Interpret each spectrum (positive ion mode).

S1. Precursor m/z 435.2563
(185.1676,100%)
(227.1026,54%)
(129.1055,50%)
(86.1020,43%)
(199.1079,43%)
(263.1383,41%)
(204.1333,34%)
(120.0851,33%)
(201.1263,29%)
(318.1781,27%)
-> Unknown. RT 193 s.

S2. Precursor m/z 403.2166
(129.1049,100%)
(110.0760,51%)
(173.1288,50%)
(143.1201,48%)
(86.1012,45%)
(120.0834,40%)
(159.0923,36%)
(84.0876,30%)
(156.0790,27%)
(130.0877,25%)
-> Small ions: 173.1288 C8H17N2O2+, 159.0923 C10H11N2+. RT 190 s.

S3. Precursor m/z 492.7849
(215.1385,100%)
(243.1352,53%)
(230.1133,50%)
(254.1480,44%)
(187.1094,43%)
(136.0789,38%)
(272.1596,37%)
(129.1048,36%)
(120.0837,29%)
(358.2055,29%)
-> No annotation. RT 196 s.

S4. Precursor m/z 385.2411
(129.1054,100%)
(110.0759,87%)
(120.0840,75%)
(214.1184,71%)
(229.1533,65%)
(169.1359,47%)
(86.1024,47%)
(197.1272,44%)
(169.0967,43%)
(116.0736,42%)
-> Unknown. RT 194 s.

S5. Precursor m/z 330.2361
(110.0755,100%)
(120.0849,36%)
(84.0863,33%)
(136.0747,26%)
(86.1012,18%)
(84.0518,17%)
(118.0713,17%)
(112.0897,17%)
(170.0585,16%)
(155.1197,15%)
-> Unknown. RT 186 s.

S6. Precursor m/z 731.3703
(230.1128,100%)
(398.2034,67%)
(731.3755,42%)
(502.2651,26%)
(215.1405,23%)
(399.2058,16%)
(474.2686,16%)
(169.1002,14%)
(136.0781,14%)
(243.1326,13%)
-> Tentative composition C34H51N8O10+. RT 186 s.
Fragment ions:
731.3755 C34H51N8O10+ precursor
230.1128 C7H14N6O3+•
215.1405 C10H19N2O3+

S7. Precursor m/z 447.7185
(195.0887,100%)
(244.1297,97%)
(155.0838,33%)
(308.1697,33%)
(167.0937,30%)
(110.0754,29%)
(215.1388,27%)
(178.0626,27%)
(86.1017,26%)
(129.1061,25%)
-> Small ions: 167.0937 C7H11N4O+. RT 193 s.

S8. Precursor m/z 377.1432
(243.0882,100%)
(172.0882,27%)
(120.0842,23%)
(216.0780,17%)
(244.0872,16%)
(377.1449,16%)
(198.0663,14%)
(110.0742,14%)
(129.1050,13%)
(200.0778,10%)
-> [M+H]+ of C17H20N4O6; best candidate, uncertain: Riboflavin, Cc1cc2nc3c(=O)[nH]c(=O)nc-3n(CC(O)C(O)C(O)CO)c2cc1C. Likely class: Pteridines and derivatives. RT 192 s.
Fragment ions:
377.1449 C17H21N4O6+ precursor
244.0872 C16H10N3+
243.0882 C12H11N4O2+
216.0780 C11H10N3O2+
198.0663 C11H8N3O+
172.0882 C10H10N3+
Ranked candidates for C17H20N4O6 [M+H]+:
0.58 Riboflavin, Cc1cc2nc3c(=O)[nH]c(=O)nc-3n(CC(O)C(O)C(O)CO)c2cc1C
0.07 Cc1ccc2c(nc3c(=O)[nH]c(=O)nc-3n2CC(O)C(O)C(O)CO)c1C
0.35 none of these

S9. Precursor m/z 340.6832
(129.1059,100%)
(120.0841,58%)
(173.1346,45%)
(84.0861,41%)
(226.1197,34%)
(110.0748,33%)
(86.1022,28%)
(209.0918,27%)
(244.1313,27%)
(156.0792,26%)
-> No confident match or formula. RT 191 s.

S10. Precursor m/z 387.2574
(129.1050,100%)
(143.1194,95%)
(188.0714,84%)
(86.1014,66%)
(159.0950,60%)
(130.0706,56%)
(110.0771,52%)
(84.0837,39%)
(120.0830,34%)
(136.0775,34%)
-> Not annotated. RT 200 s.

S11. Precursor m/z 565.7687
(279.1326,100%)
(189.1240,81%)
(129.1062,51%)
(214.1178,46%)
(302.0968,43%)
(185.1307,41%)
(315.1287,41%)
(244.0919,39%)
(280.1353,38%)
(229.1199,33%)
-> No annotation. RT 197 s.

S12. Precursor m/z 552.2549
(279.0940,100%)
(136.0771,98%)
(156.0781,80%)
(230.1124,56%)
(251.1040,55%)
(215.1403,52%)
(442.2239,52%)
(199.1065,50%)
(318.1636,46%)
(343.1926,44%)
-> Unknown. RT 184 s.

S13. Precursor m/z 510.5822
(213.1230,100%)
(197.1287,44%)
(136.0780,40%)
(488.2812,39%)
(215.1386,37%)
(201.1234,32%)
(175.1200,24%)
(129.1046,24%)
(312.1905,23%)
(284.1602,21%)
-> No annotation. RT 195 s.

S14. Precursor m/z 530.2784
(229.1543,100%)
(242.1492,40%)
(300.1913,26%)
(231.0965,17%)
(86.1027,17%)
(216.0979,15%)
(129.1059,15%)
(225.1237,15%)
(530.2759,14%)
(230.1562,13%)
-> C23H40N5O9+; most likely C23H39N5O9 as [M+H]+. No structure assigned. Likely class: Polypeptides. A better scan would help confirm this. RT 181 s.
Fragment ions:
231.0965 C7H13N5O4+•
225.1237 C11H17N2O3+
216.0979 C8H14N3O4+

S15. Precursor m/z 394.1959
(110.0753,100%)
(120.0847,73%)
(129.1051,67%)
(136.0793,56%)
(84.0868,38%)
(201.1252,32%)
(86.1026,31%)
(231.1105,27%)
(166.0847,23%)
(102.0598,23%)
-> The ion is C19H28N3O6+. A better scan would help confirm this. Some main peaks are unassigned, so the spectrum may be mixed. RT 196 s.

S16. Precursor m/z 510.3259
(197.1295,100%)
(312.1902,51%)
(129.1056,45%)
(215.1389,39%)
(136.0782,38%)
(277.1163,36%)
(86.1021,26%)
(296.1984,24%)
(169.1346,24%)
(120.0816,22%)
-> Tentative composition C25H44N5O6+. RT 199 s.
Fragment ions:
296.1984 C15H26N3O3+
215.1389 C10H19N2O3+
197.1295 C10H17N2O2+
169.1346 C9H17N2O+
120.0816 C8H10N+

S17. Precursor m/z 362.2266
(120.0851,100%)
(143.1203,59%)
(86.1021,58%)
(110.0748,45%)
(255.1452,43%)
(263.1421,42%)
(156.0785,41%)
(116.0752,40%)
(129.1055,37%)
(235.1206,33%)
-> Unassigned. RT 190 s.

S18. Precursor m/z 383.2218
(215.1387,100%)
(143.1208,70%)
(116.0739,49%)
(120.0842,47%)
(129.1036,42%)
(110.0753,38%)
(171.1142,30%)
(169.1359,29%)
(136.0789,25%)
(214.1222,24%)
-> No annotation. RT 197 s.

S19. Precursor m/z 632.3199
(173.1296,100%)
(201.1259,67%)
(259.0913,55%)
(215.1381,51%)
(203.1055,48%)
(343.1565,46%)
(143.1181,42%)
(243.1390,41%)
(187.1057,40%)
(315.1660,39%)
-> Small ions: 173.1296 C8H17N2O2+, 143.1181 C7H15N2O+. RT 191 s.

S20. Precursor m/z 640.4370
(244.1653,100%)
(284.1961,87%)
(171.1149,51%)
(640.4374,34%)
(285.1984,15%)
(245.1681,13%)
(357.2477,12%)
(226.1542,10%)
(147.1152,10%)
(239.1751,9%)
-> C31H58N7O7+; most likely C31H57N7O7 as [M+H]+. No structure assigned. RT 188 s.
Fragment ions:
640.4374 C31H58N7O7+ precursor
357.2477 C12H33N6O6+
284.1961 C12H24N6O2+•
226.1542 C9H18N6O+•

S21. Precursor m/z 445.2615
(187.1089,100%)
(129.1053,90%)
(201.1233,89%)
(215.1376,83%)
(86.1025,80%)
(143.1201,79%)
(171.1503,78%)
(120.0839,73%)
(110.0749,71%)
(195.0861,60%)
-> Tentative composition C20H37N4O7+. A better scan would help confirm this. RT 196 s.

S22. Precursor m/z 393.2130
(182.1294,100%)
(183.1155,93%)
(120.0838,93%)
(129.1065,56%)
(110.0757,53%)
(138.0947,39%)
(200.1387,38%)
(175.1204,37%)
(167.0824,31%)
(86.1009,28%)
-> Small ions: 167.0824 C8H11N2O2+. RT 187 s.

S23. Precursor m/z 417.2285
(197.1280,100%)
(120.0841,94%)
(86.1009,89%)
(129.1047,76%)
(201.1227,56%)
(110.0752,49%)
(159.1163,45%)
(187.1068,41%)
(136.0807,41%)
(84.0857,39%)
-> No confident match or formula. RT 200 s.

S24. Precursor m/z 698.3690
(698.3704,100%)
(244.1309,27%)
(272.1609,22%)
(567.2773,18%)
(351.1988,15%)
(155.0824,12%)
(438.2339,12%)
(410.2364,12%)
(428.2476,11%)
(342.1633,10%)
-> Tentative composition C31H52N7O11+. A better scan would help confirm this. RT 201 s.
Fragment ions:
698.3704 C31H52N7O11+ precursor
567.2773 C25H39N6O9+
438.2339 C19H36NO10+
428.2476 C14H34N7O8+
410.2364 C14H32N7O7+
351.1988 C12H27N6O6+
342.1633 C10H24N5O8+
272.1609 C12H22N3O4+
155.0824 C7H11N2O2+

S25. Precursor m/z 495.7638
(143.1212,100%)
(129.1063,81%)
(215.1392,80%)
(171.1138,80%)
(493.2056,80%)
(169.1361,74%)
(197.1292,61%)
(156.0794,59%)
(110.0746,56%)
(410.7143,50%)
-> Small ions: 171.1138 C8H15N2O2+. RT 195 s.

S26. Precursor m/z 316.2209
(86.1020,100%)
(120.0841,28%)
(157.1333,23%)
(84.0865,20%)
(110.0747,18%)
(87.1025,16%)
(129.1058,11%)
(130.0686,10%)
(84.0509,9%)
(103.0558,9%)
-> Tentative composition C15H30N3O4+. A better scan would help confirm this. Some main peaks are unassigned, so the spectrum may be mixed. RT 196 s.

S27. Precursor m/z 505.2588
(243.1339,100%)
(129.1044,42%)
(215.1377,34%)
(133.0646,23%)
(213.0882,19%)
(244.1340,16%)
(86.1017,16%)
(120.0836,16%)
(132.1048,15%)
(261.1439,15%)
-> No confident match or formula. RT 197 s.

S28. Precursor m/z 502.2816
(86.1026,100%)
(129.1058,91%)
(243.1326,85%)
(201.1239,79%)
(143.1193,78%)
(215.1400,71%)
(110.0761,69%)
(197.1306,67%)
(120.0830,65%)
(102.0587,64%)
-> Not annotated. RT 187 s.

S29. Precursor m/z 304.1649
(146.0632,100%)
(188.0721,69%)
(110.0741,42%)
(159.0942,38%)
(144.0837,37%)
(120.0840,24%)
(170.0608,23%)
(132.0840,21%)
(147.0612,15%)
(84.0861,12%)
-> Tentative composition C16H22N3O3+. Some main peaks are unassigned, so the spectrum may be mixed. RT 188 s.

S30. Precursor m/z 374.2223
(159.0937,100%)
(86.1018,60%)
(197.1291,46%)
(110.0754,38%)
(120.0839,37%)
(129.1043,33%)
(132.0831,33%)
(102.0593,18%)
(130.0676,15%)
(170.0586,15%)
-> Unassigned. RT 201 s.

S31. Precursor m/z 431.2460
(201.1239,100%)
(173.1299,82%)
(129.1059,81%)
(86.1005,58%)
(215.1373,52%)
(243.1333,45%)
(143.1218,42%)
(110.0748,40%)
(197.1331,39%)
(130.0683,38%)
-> Tentative composition C19H35N4O7+. A better scan would help confirm this. RT 193 s.

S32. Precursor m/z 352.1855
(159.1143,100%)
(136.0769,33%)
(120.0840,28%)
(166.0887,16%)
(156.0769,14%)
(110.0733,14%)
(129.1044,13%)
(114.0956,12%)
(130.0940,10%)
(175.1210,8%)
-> C17H26N3O5+; most likely C17H25N3O5 as [M+H]+. No structure assigned. A better scan would help confirm this. RT 192 s.
Fragment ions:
159.1143 C7H15N2O2+
156.0769 C6H10N3O2+
136.0769 C8H10NO+
Ranked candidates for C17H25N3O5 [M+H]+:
0.21 Ser-Val-Phe, CC(C)C(NC(=O)C(N)CO)C(=O)NC(Cc1ccccc1)C(=O)O
0.03 CCCC(NC(=O)C(N)CO)C(=O)NC(Cc1ccccc1)C(=O)O (in silico)
0.03 Val-Ser-Phe, CC(C)C(N)C(=O)NC(CO)C(=O)NC(Cc1ccccc1)C(=O)O
0.73 none of these

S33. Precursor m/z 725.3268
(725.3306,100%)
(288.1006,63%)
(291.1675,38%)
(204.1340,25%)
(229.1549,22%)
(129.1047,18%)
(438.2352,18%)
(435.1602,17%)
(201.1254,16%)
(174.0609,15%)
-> No annotation. RT 201 s.

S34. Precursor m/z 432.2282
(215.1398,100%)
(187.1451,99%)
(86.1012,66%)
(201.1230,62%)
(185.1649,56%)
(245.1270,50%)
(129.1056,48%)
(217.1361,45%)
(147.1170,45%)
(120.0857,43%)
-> Small ions: 147.1170 C11H15+. RT 188 s.

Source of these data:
Organism: Mus musculus
MS platform: maXis 4G
Study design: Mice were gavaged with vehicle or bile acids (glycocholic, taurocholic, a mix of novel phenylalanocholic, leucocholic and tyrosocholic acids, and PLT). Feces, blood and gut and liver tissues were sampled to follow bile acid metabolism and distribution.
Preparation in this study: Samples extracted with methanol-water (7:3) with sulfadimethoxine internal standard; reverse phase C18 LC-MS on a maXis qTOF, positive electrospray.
Run details: treatment: glycocholic acid gavage; extract: methanol-water (7:3); material: duodenum
Dataset: Bile acids gavage experiment
Accession: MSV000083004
